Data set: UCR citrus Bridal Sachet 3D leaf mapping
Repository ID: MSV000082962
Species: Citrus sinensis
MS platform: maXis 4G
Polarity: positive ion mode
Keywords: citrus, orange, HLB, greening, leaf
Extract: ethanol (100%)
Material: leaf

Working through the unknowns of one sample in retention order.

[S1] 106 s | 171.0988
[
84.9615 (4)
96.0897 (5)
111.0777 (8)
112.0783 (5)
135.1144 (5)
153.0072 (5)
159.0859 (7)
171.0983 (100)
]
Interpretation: Ion formula probably C7H16NaO3+. This ion alone may not settle the call.

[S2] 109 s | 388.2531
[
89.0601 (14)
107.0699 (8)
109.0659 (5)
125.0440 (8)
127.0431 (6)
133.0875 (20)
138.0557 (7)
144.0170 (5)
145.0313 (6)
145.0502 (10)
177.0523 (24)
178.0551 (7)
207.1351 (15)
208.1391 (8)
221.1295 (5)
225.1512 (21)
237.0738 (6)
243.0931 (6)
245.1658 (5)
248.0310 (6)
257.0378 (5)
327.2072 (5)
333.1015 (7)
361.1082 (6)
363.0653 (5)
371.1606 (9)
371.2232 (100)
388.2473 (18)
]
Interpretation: Ion formula C16H38NO9+; adduct and structure open. Class: Organooxygen compounds. This scan alone may not settle the call. Estimated probability 0.97.
Annotated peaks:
- m/z 89.0601 C4H9O2+
- m/z 107.0699 C4H11O3+
- m/z 109.0659 C7H9O+
- m/z 125.0440 C3H9O5+
- m/z 145.0502 C6H9O4+
- m/z 177.0523 C10H9O3+
- m/z 371.2232 C16H35O9+ (NH3 lost)

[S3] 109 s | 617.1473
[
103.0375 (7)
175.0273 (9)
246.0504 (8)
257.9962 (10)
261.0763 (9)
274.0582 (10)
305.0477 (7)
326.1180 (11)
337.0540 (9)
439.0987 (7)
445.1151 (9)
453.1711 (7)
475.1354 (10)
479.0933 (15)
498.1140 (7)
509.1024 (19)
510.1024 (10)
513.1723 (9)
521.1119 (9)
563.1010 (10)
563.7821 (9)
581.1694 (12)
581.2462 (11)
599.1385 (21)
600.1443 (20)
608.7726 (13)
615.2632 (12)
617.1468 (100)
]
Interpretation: Ion formula probably C27H30NaO15+. Estimated probability 0.87.
Annotated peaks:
- m/z 103.0375 C4H7O3+
- m/z 261.0763 C14H13O5+
- m/z 475.1354 C25H24NaO8+
- m/z 599.1385 C27H28NaO14+ (H2O lost)
- m/z 617.1468 C27H30NaO15+ precursor
Ranked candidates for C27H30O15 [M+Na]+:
- 34% Vicenin 2, O=c1cc(-c2ccc(O)cc2)oc2c(C3OC(CO)C(O)C(O)C3O)c(O)c(C3OC(CO)C(O)C(O)C3O)c(O)c12
- 4% O=c1c(-c2ccc(O)cc2)coc2c(C3OC(CO)C(O)C(O)C3O)c(O)c(C3OC(CO)C(O)C(O)C3O)c(O)c12
- 62% something else

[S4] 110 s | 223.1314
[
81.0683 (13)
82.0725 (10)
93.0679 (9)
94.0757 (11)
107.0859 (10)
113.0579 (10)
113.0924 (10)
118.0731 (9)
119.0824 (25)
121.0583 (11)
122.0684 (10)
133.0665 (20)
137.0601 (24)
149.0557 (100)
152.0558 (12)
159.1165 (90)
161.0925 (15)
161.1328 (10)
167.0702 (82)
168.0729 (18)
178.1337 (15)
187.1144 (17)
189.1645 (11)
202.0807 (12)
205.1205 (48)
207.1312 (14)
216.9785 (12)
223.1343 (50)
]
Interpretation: Ion formula probably C13H19O3+. Estimated probability 0.63.
Annotated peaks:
- m/z 81.0683 C6H9+
- m/z 107.0859 C8H11+
- m/z 113.0579 C6H9O2+
- m/z 137.0601 C8H9O2+ (C5H10O lost)
- m/z 159.1165 C12H15+ (CH2O2 + H2O lost)
- m/z 161.1328 C12H17+ (CH2O3 lost)
- m/z 167.0702 C9H11O3+ (C4H8 lost)
- m/z 205.1205 C13H17O2+ (H2O lost)
- m/z 223.1343 C13H19O3+ precursor

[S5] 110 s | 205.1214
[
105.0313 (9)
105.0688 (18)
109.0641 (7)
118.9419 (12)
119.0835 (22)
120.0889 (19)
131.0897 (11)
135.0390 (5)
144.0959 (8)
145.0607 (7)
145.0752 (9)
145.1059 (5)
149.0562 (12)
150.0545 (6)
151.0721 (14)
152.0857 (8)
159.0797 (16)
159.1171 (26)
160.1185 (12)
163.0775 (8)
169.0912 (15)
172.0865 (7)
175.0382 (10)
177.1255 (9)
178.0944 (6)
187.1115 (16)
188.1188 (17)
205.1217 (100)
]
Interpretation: Ion formula C13H17O2+; adduct and structure open.

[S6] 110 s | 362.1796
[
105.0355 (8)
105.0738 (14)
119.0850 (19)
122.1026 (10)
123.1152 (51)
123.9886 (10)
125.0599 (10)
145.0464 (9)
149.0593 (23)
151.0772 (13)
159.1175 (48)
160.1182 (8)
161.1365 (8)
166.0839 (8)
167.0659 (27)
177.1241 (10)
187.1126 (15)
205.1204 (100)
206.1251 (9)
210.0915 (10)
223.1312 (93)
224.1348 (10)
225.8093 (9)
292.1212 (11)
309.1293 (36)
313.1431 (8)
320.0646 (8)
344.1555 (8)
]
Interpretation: C16H28NO8+; most likely C16H24O8 as [M+NH4]+. No structure assigned. Estimated probability 0.83.
Annotated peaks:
- m/z 119.0850 C9H11+
- m/z 123.1152 C9H15+
- m/z 125.0599 C7H9O2+
- m/z 149.0593 C9H9O2+
- m/z 159.1175 C12H15+
- m/z 187.1126 C13H15O+
- m/z 205.1204 C13H17O2+
- m/z 223.1312 C13H19O3+
- m/z 309.1293 C16H21O6+ (2 H2O + NH3 lost)

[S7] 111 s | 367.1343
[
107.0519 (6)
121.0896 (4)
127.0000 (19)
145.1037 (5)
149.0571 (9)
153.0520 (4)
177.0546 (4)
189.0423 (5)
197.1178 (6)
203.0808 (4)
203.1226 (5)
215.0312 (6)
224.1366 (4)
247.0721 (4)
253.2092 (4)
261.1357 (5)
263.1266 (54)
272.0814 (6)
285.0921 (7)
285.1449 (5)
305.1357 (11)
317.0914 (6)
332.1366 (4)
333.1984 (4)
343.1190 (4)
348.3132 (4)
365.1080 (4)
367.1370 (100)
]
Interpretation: C16H24NaO8+; most likely C16H24O8 as [M+Na]+. No structure assigned. This scan alone may not settle the call. Estimated probability 0.92.
Annotated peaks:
- m/z 127.0000 C3H4NaO4+
- m/z 149.0571 C7H10NaO2+
- m/z 153.0520 C6H10NaO3+
- m/z 177.0546 C10H9O3+
- m/z 197.1178 C11H17O3+
- m/z 285.0921 C11H18NaO7+ (C5H6O lost)
- m/z 305.1357 C15H22NaO5+ (CH2O3 lost)
- m/z 367.1370 C16H24NaO8+ precursor

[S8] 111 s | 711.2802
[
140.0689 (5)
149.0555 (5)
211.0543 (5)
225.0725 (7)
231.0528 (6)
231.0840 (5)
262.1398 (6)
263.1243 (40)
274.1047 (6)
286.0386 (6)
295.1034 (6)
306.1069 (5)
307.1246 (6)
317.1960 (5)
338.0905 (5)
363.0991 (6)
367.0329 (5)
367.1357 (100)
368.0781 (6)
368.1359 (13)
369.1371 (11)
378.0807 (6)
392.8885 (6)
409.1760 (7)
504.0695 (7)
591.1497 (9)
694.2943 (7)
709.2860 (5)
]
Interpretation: Ion formula C32H48NaO16+; adduct and structure open. This scan alone may not settle the call. Estimated probability 0.96.
Annotated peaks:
- m/z 149.0555 C7H10NaO2+
- m/z 225.0725 C9H14NaO5+
- m/z 295.1034 C11H19O9+
- m/z 317.1960 C16H29O6+

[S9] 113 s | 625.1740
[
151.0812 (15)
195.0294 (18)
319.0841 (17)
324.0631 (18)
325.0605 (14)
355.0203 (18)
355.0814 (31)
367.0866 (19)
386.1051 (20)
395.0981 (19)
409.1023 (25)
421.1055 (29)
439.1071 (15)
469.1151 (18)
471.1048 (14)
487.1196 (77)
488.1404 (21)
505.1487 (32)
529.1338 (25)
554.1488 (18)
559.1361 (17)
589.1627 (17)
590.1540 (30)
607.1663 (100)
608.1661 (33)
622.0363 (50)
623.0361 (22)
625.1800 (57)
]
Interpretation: Ion formula probably C28H33O16+. Estimated probability 0.84.
Annotated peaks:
- m/z 195.0294 C9H7O5+
- m/z 319.0841 C9H19O12+
- m/z 355.0814 C19H15O7+
- m/z 367.0866 C13H19O12+
- m/z 439.1071 C16H23O14+
- m/z 469.1151 C17H25O15+
- m/z 487.1196 C24H23O11+
- m/z 505.1487 C21H29O14+
- m/z 529.1338 C26H25O12+ (C2H8O4 lost)
- m/z 607.1663 C28H31O15+ (H2O lost)
- m/z 625.1800 C28H33O16+ precursor

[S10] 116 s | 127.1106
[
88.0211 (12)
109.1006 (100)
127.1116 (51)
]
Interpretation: Ion formula probably C8H15O+. Estimated probability 0.88.
Annotated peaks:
- m/z 109.1006 C8H13+ (H2O lost)
- m/z 127.1116 C8H15O+ precursor

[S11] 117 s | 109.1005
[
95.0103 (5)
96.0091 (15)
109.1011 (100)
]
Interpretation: Ion formula C8H13+; adduct and structure open. This scan alone may not settle the call.

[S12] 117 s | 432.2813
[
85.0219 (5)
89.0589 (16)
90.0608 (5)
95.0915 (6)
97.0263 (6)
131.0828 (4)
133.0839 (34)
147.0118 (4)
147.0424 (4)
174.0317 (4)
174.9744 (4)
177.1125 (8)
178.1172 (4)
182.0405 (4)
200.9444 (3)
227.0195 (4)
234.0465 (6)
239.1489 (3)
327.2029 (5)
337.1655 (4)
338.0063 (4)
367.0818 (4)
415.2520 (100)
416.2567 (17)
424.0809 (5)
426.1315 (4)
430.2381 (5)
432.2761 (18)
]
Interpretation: Likely Nonaethylene glycol, OCCOCCOCCOCCOCCOCCOCCOCCOCCO (C18H38O10, [M+NH4]+). Class: Organooxygen compounds. Estimated probability 0.80.
Annotated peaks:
- m/z 89.0589 C4H9O2+ (*CCOCCO)
- m/z 133.0839 C6H13O3+ (*CCOCCOCCO)
- m/z 147.0424 C9H7O2+
- m/z 177.1125 C8H17O4+ (*CCOCCOCCOCCO)
- m/z 234.0465 C4H12NO10+
- m/z 415.2520 C18H39O10+ (NH3 lost)
- m/z 432.2761 C18H42NO10+ precursor
Ranked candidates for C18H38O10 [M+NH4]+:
- 80% Nonaethylene glycol, OCCOCCOCCOCCOCCOCCOCCOCCOCCO
- 20% something else

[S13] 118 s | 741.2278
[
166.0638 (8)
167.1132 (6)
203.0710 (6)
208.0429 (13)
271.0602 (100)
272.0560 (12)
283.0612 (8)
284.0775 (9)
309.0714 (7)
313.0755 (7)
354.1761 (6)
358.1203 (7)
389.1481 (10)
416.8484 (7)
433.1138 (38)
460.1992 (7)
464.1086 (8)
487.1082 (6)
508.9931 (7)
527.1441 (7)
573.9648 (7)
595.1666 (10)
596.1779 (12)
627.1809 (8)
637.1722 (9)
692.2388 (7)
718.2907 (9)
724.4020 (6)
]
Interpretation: Ion formula probably C33H41O19+. Estimated probability 0.83.
Annotated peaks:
- m/z 203.0710 C12H11O3+
- m/z 271.0602 C15H11O5+
- m/z 283.0612 C16H11O5+
- m/z 313.0755 C10H17O11+
- m/z 527.1441 C16H31O19+
- m/z 595.1666 C27H31O15+
- m/z 637.1722 C29H33O16+

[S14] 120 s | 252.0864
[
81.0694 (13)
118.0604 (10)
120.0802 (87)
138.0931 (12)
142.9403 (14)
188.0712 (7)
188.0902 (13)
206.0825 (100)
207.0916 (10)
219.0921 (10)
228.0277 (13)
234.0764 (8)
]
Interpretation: Ion formula probably C12H14NO5+. This scan alone may not settle the call.

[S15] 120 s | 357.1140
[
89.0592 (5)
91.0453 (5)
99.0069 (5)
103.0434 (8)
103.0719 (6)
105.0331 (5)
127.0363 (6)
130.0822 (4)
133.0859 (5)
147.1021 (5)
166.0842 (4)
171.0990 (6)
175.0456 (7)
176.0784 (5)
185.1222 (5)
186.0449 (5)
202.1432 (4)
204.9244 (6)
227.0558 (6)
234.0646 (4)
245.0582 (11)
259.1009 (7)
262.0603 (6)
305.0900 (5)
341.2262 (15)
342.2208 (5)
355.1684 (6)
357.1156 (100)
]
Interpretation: Ion formula C14H22NaO9+; adduct and structure open. This ion alone may not settle the call.

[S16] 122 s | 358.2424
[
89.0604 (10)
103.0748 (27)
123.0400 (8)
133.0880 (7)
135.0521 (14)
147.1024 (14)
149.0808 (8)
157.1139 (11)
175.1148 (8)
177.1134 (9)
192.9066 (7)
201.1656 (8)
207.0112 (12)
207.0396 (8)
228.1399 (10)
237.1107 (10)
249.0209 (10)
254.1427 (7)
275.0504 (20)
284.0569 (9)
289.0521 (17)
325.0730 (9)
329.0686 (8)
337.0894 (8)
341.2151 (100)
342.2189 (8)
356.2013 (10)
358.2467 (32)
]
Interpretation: C15H36NO8+; most likely C15H32O8 as [M+NH4]+. No structure assigned. Class: Organooxygen compounds. This scan alone may not settle the call. Estimated probability 0.92.
Annotated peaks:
- m/z 89.0604 C4H9O2+
- m/z 103.0748 C5H11O2+
- m/z 147.1024 C7H15O3+
- m/z 149.0808 C6H13O4+
- m/z 341.2151 C15H33O8+ (NH3 lost)
Ranked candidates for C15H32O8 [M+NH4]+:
- 40% COCCOCCOCCOCCOCCOCCOCCO
- 22% OCCCOCCOCCOCCOCCOCCOCCO
- 3% CC(O)COCCOCCOCCOCCOCCOCCO
- 35% something else

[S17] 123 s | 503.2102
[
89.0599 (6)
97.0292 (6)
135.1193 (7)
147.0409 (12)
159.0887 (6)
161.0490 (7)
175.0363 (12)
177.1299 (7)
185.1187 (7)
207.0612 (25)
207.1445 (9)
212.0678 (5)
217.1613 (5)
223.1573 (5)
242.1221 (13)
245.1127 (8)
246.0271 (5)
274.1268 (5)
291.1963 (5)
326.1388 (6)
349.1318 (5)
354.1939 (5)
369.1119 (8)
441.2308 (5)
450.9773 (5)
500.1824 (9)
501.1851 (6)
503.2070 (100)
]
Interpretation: Ion formula C21H36NaO12+; adduct and structure open. This ion alone may not settle the call.

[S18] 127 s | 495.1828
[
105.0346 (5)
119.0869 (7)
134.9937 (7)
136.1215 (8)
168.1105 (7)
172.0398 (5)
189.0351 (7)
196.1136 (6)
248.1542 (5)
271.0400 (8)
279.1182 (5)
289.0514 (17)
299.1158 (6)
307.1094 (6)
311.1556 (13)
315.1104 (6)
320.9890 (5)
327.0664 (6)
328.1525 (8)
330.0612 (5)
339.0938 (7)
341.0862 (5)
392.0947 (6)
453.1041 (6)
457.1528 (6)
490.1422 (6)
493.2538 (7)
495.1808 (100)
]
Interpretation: Ion formula probably C24H31O11+. This scan alone may not settle the call.

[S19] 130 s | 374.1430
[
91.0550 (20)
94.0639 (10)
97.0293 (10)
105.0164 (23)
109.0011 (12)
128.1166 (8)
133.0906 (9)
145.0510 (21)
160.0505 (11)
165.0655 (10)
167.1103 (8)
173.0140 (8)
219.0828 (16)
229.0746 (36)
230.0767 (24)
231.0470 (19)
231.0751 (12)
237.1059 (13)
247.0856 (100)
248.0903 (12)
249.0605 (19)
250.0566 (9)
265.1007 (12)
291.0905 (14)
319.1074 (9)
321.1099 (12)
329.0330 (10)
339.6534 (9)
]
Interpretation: Ion formula C16H24NO9+; adduct and structure open. This scan alone may not settle the call. Estimated probability 0.97.
Annotated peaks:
- m/z 91.0550 C7H7+
- m/z 97.0293 C5H5O2+
- m/z 105.0164 C3H5O4+
- m/z 231.0470 C9H11O7+
- m/z 249.0605 C9H13O8+
- m/z 250.0566 C8H12NO8+
